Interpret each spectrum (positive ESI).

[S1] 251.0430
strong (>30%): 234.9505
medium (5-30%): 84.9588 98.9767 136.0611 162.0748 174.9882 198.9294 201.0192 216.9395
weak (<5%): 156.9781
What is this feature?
Likely inorganic or metal-containing ion. Confidence 0.80. tR 0.6 min.

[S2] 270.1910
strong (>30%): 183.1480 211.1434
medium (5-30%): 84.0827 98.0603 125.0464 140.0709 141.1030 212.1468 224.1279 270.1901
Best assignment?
Main product ions: 211.1434 C11H19N2O2+, 141.1030 C7H13N2O+, 140.0709 C7H10NO2+, 125.0464 C4H5N4O+, 98.0603 C5H8NO+. C12H24N5O2+; most likely C12H23N5O2 as [M+H]+. No structure assigned. Confidence 0.71. tR 2.9 min.
Structure candidates for C12H23N5O2 [M+H]+, most likely first: cyclo(L-Leu-Arg), CC(C)CC1NC(=O)C(CCCNC(=N)N)NC1=O (40%) | CCC(C)C1NC(=O)C(CCCNC(=N)N)NC1=O (in silico) (4%) | other (56%)

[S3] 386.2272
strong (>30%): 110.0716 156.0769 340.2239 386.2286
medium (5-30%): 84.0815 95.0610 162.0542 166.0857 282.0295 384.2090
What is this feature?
Fragments with one fitting formula: 156.0769 C6H10N3O2+, 95.0610 C5H7N2+, 84.0815 C5H10N+. Candidate ion formulas, none certain: C18H32N3O6+ 0.44. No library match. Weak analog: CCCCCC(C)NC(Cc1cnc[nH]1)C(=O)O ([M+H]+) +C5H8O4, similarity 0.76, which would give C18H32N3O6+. tR 3.1 min.

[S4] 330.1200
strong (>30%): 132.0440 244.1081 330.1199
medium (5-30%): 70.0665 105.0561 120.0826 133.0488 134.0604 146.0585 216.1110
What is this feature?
No confident formula. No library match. tR 3.2 min.

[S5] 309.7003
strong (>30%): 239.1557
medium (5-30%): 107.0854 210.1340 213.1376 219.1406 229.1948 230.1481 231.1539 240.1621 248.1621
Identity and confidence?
Fragments with one fitting formula: 107.0854 C8H11+. No confident formula. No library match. tR 7.4 min.

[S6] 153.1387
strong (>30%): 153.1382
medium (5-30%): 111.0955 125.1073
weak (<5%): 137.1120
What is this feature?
Neutral losses: C2H4 to 125.1073. Composition C9H17N2+; not identified further. This scan alone may not settle the call. tR 9.7 min.

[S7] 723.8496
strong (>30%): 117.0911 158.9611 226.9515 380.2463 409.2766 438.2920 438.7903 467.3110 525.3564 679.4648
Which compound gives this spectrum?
Fragments with one fitting formula: 117.0911 C6H13O2+. No confident formula. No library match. tR 12.0 min.

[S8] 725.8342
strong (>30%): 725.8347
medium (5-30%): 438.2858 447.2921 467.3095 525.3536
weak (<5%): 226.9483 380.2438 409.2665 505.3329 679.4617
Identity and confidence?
No confident formula. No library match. tR 12.1 min.

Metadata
Organism or sample type: Mus musculus
MS platform: maXis
Preparation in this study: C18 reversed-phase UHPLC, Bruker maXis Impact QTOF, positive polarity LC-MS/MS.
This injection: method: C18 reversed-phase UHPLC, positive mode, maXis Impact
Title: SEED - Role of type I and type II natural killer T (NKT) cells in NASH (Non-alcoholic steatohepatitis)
Tags: metabolomics, Non-alcoholic steatohepatitis
MassIVE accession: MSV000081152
